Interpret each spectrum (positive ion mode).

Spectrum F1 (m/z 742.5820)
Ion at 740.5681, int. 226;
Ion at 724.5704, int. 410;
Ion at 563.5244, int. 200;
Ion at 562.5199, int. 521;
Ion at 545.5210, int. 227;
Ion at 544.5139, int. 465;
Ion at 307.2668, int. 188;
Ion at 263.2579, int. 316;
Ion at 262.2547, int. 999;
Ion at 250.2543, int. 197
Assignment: The ion is C42H80NO9+. Retention 530 s.

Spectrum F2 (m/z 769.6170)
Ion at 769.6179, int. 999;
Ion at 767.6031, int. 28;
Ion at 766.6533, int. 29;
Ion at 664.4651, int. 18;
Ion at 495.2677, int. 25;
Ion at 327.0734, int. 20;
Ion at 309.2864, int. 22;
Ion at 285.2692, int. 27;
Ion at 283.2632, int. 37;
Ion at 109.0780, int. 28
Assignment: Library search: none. Formula: undetermined. Retention 545 s.

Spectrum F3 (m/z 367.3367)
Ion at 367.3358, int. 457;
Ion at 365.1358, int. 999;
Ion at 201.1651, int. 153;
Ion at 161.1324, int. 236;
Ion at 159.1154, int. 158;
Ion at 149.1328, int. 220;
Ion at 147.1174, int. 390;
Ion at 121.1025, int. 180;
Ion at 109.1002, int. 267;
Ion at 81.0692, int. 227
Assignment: The ion is C27H43+. Retention 533 s.

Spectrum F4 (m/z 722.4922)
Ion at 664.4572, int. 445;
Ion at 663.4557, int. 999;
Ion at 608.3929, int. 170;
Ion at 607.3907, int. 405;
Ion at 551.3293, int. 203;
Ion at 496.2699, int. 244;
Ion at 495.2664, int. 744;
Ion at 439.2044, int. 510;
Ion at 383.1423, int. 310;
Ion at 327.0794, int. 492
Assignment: Best ion formula, uncertain: C44H69NO5P+. Confidence 0.58. Retention 537 s.
Fragment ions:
- m/z 327.0794 C18H16O4P+
- m/z 439.2044 C26H32O4P+
- m/z 495.2664 C30H40O4P+
- m/z 551.3293 C34H48O4P+ loss of C10H21NO
- m/z 607.3907 C38H56O4P+ loss of C6H13NO
- m/z 663.4557 C42H64O4P+ loss of C2H5NO

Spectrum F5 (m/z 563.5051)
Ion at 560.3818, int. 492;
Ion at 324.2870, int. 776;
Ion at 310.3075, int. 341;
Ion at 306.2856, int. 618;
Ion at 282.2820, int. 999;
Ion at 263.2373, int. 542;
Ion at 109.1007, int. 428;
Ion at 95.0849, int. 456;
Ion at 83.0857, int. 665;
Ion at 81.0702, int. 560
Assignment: Best ion formula, uncertain: C36H67O4+. Some main peaks are unassigned, so the spectrum may be mixed. Retention 525 s.

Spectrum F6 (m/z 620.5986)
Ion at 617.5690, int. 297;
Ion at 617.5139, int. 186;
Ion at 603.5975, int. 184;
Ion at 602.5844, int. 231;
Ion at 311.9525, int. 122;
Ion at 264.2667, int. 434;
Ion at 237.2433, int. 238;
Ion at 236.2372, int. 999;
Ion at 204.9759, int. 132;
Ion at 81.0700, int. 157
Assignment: Likely formula C40H77NO3 ([M+H]+, ion C40H78NO3+). Retention 515 s.

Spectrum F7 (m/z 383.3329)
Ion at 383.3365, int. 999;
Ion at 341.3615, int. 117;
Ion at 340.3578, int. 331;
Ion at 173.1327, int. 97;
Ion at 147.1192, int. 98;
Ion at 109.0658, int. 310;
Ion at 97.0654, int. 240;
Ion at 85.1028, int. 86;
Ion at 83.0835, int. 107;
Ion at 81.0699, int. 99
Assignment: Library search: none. Formula: undetermined. Low-mass fragments fit 173.1327 C13H17+, 97.0654 C6H9O+, 81.0699 C6H9+. Retention 523 s.

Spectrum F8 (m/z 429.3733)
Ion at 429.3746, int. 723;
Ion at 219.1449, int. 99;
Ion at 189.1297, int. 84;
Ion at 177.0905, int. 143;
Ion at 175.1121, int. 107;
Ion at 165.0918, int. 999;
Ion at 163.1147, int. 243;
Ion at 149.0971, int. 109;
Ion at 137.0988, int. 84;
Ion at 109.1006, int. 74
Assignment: The ion is C29H49O2+. A better scan would help confirm this. Confidence 0.96. Retention 538 s.
Fragment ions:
- m/z 109.1006 C8H13+
- m/z 149.0971 C10H13O+
- m/z 165.0918 C10H13O2+
- m/z 175.1121 C12H15O+
- m/z 177.0905 C11H13O2+
- m/z 429.3746 precursor

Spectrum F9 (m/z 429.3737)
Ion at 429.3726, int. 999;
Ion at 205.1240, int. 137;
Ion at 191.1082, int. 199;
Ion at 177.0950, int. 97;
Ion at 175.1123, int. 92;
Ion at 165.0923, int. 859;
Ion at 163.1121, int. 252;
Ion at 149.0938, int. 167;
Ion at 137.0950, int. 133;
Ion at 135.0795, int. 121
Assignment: The ion is C29H49O2+. A better scan would help confirm this. Retention 539 s.

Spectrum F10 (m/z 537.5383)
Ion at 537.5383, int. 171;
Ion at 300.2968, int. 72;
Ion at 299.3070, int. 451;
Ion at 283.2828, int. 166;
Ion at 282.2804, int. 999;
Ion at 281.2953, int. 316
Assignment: Tentatively N-[2-(hexadecanoylamino)ethyl]hexadecanamide, CCCCCCCCCCCCCCCC(=O)NCCNC(=O)CCCCCCCCCCCCCCC or a related isomer (C34H68N2O2, [M+H]+). Likely class: Fatty Acyls. Confidence 0.65. Retention 506 s.
Possible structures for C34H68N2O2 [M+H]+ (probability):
- N-[2-(hexadecanoylamino)ethyl]hexadecanamide, CCCCCCCCCCCCCCCC(=O)NCCNC(=O)CCCCCCCCCCCCCCC, p=0.65
- other, p=0.35
Fragment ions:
- m/z 281.2953 C18H37N2+
- m/z 282.2804 C18H36NO+
- m/z 299.3070 C18H39N2O+
- m/z 537.5383 precursor

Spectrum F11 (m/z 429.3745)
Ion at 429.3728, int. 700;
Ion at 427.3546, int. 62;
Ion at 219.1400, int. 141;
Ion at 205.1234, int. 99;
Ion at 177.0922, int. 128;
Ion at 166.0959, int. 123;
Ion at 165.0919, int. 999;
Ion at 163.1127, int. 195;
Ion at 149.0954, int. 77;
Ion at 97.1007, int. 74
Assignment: The ion is C29H49O2+. A better scan would help confirm this. Confidence 0.96. Retention 538 s.
Fragment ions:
- m/z 97.1007 C7H13+
- m/z 149.0954 C10H13O+
- m/z 163.1127 C11H15O+
- m/z 165.0919 C10H13O2+
- m/z 177.0922 C11H13O2+
- m/z 205.1234 C13H17O2+
- m/z 429.3728 precursor

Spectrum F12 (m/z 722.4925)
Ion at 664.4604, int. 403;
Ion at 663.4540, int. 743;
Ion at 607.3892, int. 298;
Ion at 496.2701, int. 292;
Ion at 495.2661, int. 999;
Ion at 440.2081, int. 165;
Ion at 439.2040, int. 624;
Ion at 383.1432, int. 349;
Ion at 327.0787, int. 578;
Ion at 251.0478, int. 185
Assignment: Best ion formula, uncertain: C44H69NO5P+. Confidence 0.58. Retention 536 s.
Fragment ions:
- m/z 251.0478 C12H12O4P+
- m/z 327.0787 C18H16O4P+
- m/z 439.2040 C26H32O4P+
- m/z 495.2661 C30H40O4P+
- m/z 663.4540 C42H64O4P+ loss of C2H5NO
- m/z 664.4604 C42H65O4P+•

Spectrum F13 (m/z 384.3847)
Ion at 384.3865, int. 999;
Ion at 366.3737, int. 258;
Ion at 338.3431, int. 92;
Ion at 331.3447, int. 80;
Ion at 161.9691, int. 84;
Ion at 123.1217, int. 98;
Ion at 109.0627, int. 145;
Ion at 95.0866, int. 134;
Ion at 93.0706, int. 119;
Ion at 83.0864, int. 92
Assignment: The ion is C24H50NO2+. Retention 525 s.

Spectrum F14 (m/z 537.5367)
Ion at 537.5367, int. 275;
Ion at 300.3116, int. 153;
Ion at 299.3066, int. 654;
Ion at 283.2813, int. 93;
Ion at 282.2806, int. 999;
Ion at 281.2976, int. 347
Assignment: Likely formula C34H68N2O2 ([M+H]+, ion C34H69N2O2+). A better scan would help confirm this. Confidence 0.75. Retention 507 s.
Possible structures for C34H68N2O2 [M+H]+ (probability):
- N-[2-(hexadecanoylamino)ethyl]hexadecanamide, CCCCCCCCCCCCCCCC(=O)NCCNC(=O)CCCCCCCCCCCCCCC, p=0.20
- 2-hexyl-N-[2-(2-hexyldecanoylamino)ethyl]decanamide, CCCCCCCCC(CCCCCC)C(=O)NCCNC(=O)C(CCCCCC)CCCCCCCC, p=0.06
- other, p=0.74
Fragment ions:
- m/z 282.2806 C18H36NO+
- m/z 299.3066 C18H39N2O+
- m/z 537.5367 precursor

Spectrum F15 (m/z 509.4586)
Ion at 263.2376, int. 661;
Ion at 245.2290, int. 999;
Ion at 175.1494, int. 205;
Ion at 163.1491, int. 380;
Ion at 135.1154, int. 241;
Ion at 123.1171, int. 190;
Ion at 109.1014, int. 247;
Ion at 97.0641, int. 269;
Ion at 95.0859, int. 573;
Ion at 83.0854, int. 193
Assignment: Best ion formula, uncertain: C32H61O4+. A better scan would help confirm this. Confidence 0.85. Retention 538 s.
Fragment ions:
- m/z 83.0854 C6H11+
- m/z 95.0859 C7H11+
- m/z 97.0641 C6H9O+
- m/z 109.1014 C8H13+
- m/z 123.1171 C9H15+
- m/z 163.1491 C12H19+
- m/z 175.1494 C13H19+
- m/z 263.2376 C18H31O+

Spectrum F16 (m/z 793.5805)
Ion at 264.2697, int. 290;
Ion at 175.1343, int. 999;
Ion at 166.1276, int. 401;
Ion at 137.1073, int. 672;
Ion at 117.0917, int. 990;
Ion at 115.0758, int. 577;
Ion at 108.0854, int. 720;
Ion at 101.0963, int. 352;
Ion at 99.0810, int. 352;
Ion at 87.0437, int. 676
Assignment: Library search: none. Formula: undetermined. Low-mass fragments fit 137.1073 C8H13N2+, 117.0917 C6H13O2+, 115.0758 C6H11O2+, 101.0963 C6H13O+, 99.0810 C6H11O+, 87.0437 C4H7O2+. Retention 520 s.

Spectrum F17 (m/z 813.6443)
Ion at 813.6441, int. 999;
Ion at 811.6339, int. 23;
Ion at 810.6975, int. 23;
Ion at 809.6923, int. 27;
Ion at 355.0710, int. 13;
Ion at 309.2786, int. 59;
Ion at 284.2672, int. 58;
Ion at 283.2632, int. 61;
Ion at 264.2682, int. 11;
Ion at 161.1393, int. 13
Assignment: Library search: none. Formula: undetermined. Low-mass fragments fit 161.1393 C6H17N4O+. Retention 541 s.

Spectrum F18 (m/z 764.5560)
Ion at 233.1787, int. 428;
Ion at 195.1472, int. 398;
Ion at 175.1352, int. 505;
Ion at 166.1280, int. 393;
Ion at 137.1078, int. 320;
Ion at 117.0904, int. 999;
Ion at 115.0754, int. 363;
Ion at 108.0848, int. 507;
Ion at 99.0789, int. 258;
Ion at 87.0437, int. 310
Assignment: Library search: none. Formula: undetermined. Low-mass fragments fit 137.1078 C8H13N2+, 115.0754 C6H11O2+, 87.0437 C4H7O2+. Retention 508 s.

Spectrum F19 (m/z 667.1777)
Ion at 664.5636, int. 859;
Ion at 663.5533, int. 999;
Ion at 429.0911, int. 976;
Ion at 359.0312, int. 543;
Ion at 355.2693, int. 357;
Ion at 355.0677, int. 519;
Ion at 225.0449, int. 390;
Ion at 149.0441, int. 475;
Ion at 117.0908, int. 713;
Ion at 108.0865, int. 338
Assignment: Likely siloxane background ion. A better scan would help confirm this. Confidence 0.93. Retention 508 s.

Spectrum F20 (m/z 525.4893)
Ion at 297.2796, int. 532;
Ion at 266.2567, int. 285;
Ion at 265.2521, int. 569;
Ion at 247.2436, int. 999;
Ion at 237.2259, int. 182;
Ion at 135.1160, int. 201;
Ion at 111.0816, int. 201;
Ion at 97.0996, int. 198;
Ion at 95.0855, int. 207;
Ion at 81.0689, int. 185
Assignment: Best ion formula, uncertain: C33H65O4+. A better scan would help confirm this. Confidence 0.73. Retention 546 s.
Fragment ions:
- m/z 95.0855 C7H11+
- m/z 111.0816 C7H11O+
- m/z 247.2436 C18H31+
- m/z 265.2521 C18H33O+
- m/z 297.2796 C19H37O2+

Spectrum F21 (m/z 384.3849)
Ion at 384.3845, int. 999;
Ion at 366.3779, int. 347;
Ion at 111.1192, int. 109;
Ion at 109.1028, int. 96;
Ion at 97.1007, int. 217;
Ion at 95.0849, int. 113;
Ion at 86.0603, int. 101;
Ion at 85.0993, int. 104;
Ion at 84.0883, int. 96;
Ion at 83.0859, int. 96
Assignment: The ion is C24H50NO2+. Retention 527 s.

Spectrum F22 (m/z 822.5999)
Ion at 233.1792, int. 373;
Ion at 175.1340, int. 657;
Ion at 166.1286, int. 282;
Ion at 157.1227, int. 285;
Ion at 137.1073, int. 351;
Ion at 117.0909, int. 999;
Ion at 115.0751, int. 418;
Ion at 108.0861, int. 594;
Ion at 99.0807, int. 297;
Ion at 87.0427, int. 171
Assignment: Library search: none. Formula: undetermined. Low-mass fragments fit 157.1227 C9H17O2+, 137.1073 C8H13N2+, 99.0807 C6H11O+. Retention 534 s.

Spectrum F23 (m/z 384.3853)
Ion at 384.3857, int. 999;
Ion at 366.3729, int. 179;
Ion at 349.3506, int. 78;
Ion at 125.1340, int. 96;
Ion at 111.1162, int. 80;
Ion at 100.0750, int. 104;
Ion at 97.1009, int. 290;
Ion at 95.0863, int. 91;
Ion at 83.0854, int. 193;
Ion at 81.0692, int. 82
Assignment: Best ion formula, uncertain: C24H50NO2+. Confidence 0.86. Retention 527 s.
Fragment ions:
- m/z 81.0692 C6H9+
- m/z 83.0854 C6H11+
- m/z 95.0863 C7H11+
- m/z 97.1009 C7H13+
- m/z 100.0750 C5H10NO+
- m/z 111.1162 C8H15+
- m/z 366.3729 C24H48NO+ loss of H2O
- m/z 384.3857 precursor

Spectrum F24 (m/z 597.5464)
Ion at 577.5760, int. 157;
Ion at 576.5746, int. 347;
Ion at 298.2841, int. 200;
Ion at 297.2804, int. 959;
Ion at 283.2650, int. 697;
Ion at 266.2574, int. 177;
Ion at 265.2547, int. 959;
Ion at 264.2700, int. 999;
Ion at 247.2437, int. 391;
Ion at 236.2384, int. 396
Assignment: Best ion formula, uncertain: C37H73O5+. A better scan would help confirm this. Retention 531 s.

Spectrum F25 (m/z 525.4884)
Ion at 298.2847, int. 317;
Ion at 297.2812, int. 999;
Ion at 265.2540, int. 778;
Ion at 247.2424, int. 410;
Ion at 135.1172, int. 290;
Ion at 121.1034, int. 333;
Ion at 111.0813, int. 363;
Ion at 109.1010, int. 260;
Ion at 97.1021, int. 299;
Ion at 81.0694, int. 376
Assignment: The ion is C33H65O4+. Likely class: Fatty Acyls. Confidence 1.00. Retention 545 s.
Fragment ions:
- m/z 81.0694 C6H9+
- m/z 97.1021 C7H13+
- m/z 109.1010 C8H13+
- m/z 111.0813 C7H11O+
- m/z 135.1172 C10H15+
- m/z 247.2424 C18H31+
- m/z 265.2540 C18H33O+

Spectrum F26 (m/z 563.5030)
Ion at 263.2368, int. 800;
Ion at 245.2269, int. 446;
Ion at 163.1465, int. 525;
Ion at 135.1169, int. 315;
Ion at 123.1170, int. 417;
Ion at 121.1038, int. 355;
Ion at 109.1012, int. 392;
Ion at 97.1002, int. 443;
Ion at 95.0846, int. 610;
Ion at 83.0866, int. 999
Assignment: Best ion formula, uncertain: C36H67O4+. A better scan would help confirm this. Retention 508 s.

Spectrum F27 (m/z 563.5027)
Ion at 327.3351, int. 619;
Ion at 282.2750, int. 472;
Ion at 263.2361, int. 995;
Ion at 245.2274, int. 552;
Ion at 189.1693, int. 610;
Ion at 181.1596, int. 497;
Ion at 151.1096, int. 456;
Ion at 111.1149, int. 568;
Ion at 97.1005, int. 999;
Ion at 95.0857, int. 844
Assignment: Best ion formula, uncertain: C36H67O4+. A better scan would help confirm this. Retention 507 s.

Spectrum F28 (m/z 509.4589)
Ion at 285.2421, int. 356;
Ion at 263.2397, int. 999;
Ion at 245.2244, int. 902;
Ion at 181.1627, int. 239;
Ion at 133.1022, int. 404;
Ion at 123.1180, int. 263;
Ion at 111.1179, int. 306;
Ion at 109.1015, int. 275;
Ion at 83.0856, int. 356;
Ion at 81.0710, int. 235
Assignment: Best ion formula, uncertain: C32H61O4+. A better scan would help confirm this. Retention 536 s.

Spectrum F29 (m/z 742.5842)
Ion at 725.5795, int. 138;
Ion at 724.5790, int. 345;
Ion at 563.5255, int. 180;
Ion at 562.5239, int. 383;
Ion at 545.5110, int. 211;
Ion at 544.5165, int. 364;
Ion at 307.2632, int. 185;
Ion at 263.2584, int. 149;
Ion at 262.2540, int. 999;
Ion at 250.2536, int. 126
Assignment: Likely formula C42H79NO9 ([M+H]+, ion C42H80NO9+). Likely class: Sphingolipids. A better scan would help confirm this. Confidence 0.85. Retention 533 s.
Fragment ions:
- m/z 250.2536 C17H32N+
- m/z 262.2540 C18H32N+
- m/z 307.2632 C20H35O2+
- m/z 545.5110 C40H65+ loss of C2H15NO9

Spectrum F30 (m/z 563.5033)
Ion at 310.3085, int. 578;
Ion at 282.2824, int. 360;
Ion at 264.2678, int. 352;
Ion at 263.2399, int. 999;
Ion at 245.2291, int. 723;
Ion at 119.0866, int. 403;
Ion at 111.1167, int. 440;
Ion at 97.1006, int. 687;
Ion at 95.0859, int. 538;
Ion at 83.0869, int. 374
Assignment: Best ion formula, uncertain: C36H67O4+. A better scan would help confirm this. Some main peaks are unassigned, so the spectrum may be mixed. Retention 506 s.

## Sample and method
Organism: Homo sapiens
MS platform: maXis
Extract: ethanol extraction
Recent antibiotic use: <1 month
Material: stool
Clinical group: rotavirus vaccine non-responder
Dataset: CMI - UVA Fecal Metabolomics 10.11.2018
Accession: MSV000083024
